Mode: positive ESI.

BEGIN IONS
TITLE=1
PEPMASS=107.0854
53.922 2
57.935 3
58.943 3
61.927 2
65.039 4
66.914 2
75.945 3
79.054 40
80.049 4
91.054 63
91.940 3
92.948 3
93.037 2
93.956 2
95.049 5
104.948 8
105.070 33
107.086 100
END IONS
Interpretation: The ion is C8H11+. A better scan would help confirm this. RT 0.3 min.

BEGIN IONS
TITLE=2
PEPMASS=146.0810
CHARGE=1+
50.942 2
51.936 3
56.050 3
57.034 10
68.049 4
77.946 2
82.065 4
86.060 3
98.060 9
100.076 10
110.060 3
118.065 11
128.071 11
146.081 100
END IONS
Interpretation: C6H12NO3+; most likely C6H11NO3 as [M+H]+. No structure assigned. RT 0.6 min.
Chance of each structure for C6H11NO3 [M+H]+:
- OCC12COCN1COC2 8%
- 2-(hydroxymethyl)-5-methyl-3,4-dihydro-2H-pyrrole-3,4-diol, CC1=NC(CO)C(O)C1O 4%
- none of these 88%

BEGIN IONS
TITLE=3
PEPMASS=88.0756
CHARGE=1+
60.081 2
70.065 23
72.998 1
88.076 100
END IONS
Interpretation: Main product ions: 70.065 C4H8N+, 60.081 C3H10N+. The ion is C4H10NO+. RT 0.8 min.
Chance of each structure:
- Diethanolamine, OCCNCCO as [M+H-H2O]+ 28%
- 1,2-dimethylaziridin-2-ol, CN1CC1(C)O as [M+H]+ 5%
- 2-(1-Aziridinyl)ethanol, OCCN1CC1 as [M+H]+ 4%
- none of these 63%

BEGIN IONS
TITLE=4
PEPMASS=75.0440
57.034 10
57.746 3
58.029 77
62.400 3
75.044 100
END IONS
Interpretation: C3H7O2+; most likely C3H6O2 as [M+H]+. No structure assigned. RT 1.0 min.

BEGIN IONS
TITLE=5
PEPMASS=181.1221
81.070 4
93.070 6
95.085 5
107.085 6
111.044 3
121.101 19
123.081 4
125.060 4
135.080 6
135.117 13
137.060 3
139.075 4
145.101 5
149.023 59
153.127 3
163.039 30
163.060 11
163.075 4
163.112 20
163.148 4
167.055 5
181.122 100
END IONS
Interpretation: The ion is C11H17O2+. RT 1.2 min.

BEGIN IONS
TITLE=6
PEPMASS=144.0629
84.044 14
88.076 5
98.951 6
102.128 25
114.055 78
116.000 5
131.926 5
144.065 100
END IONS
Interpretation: Tentative composition C4H11NNaO3+. Another ion of the same compound would help confirm this. RT 1.2 min.

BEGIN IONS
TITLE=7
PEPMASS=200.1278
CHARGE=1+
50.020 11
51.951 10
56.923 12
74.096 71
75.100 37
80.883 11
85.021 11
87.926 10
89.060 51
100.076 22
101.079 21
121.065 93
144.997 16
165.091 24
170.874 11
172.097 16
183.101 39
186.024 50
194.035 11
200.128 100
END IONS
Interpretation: The ion is C10H18NO3+. A better scan would help confirm this. RT 1.4 min.

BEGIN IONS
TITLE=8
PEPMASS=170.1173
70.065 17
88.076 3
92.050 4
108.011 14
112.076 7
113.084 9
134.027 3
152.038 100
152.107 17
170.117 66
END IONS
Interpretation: Fragment formulas: 152.107 C9H14NO+, 112.076 C6H10NO+, 92.050 C6H6N+, 70.065 C4H8N+. C9H16NO2+; most likely C9H15NO2 as [M+H]+. No structure assigned. RT 2.2 min.

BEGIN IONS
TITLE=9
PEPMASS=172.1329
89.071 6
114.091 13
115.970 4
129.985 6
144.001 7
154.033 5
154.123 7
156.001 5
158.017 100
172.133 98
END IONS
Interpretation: Assigned ions: 154.123 C9H16NO+, 114.091 C6H12NO+. The ion is C9H18NO2+. RT 2.6 min.

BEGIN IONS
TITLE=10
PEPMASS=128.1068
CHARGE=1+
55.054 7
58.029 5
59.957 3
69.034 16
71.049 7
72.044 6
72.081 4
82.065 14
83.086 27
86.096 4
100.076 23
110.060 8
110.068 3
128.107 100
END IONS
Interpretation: Assigned ions: 100.076 C5H10NO+, 83.086 C6H11+, 69.034 C4H5O+. C7H14NO+; most likely C7H13NO as [M+H]+. No structure assigned. RT 2.8 min.

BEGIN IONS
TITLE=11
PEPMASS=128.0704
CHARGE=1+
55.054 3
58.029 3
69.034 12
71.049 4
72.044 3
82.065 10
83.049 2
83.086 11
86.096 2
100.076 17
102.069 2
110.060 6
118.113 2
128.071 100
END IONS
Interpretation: Assigned ions: 100.076 C5H10NO+, 82.065 C5H8N+, 69.034 C4H5O+. C6H10NO2+; most likely C6H9NO2 as [M+H]+. No structure assigned. RT 2.9 min.

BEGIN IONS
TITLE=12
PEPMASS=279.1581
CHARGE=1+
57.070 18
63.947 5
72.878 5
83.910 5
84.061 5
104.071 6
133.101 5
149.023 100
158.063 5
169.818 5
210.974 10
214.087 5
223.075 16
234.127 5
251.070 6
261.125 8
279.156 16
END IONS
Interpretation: Fragments: 149.023 C8H5O3+, 133.101 C10H13+, 57.070 C4H9+. C16H23O4+; most likely C16H22O4 as [M+H]+. No structure assigned. RT 3.1 min.
Chance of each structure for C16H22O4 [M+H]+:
- Dibutyl phthalate, CCCCOC(=O)c1ccccc1C(=O)OCCCC 39%
- Diisobutyl phthalate, CC(C)COC(=O)c1ccccc1C(=O)OCC(C)C 11%
- MEHP, CCCCC(CC)COC(=O)c1ccccc1C(=O)O 4%
- Octyl hydrogen phthalate, CCCCCCCCOC(=O)c1ccccc1C(=O)O 3%
- none of these 43%

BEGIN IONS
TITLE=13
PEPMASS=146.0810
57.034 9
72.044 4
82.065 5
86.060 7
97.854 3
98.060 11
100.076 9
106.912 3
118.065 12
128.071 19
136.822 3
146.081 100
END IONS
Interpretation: Main product ions: 128.071 C6H10NO2+, 100.076 C5H10NO+, 98.060 C5H8NO+. C6H12NO3+; most likely C6H11NO3 as [M+H]+. No structure assigned. RT 3.1 min.
Chance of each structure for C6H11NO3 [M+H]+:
- OCC12COCN1COC2 8%
- 2-(hydroxymethyl)-5-methyl-3,4-dihydro-2H-pyrrole-3,4-diol, CC1=NC(CO)C(O)C1O 4%
- none of these 88%

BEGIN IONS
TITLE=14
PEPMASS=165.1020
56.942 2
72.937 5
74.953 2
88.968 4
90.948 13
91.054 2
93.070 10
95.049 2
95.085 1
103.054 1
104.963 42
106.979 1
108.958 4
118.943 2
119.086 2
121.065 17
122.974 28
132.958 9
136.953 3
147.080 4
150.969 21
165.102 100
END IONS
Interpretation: Tentative composition C9H13N2O+. This spectrum alone may not be enough to confirm it. RT 3.7 min.

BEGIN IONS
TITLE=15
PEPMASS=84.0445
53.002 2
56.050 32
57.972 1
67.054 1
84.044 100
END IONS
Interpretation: C4H6NO+; most likely C4H5NO as [M+H]+. No structure assigned. RT 4.2 min.

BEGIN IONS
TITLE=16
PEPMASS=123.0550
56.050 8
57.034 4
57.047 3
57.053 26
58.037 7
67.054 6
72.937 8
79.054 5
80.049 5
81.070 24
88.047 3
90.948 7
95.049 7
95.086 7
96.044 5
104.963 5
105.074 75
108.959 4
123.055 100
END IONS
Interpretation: The ion is C6H7N2O+. A better scan would help confirm this. RT 5.3 min.

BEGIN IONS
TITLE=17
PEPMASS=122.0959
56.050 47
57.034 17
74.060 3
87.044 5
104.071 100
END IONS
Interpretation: The ion is C8H12N+. RT 5.4 min.

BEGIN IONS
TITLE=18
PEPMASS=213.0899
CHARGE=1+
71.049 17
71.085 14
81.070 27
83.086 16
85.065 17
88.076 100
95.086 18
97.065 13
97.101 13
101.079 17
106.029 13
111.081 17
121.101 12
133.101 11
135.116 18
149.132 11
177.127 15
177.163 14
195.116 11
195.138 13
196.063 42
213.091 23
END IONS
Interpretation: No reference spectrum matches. Candidate ion formulas, none certain: C6H17N2O4S+ 0.29. Mass differences fit NH3 to 196.063. Fragments with one fitting formula: 135.116 C10H15+, 111.081 C7H11O+, 95.086 C7H11+, 88.076 C4H10NO+, 81.070 C6H9+. RT 5.4 min.

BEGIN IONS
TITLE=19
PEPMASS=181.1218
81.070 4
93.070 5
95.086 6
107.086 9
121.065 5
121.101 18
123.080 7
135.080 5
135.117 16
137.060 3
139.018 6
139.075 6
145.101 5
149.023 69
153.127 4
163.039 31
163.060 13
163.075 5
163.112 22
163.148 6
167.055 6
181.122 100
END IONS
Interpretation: Assigned ions: 163.112 C11H15O+, 135.117 C10H15+, 121.101 C9H13+, 107.086 C8H11+. The ion is C11H17O2+. RT 7.6 min.

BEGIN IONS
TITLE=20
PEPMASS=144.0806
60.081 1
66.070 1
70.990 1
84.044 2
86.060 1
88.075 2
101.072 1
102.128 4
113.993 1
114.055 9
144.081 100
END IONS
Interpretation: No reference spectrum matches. Formula: undetermined. RT 7.8 min.

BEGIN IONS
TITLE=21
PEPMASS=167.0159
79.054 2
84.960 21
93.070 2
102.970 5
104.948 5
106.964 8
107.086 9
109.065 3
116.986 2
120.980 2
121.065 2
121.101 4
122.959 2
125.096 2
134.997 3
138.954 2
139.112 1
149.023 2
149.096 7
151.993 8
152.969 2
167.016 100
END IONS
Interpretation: Tentative composition C8H7O2S+. Another ion of the same compound would help confirm this. RT 9.6 min.

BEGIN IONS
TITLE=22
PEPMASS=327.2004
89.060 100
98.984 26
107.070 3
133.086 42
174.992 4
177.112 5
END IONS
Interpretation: [M+H]+ of C14H30O8, probably heptaethylene glycol, OCCOCCOCCOCCOCCOCCOCCO. Class: Organooxygen compounds. RT 11.3 min.
Chance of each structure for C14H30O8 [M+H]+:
- heptaethylene glycol, OCCOCCOCCOCCOCCOCCOCCO 82%
- none of these 18%

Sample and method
MS platform: Q Exactive HF
Extract: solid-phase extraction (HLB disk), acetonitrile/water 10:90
Material: river surface water
Setting: river, Luxembourg monitoring
Method: LC-HRMS Q Exactive HF, positive mode
Title: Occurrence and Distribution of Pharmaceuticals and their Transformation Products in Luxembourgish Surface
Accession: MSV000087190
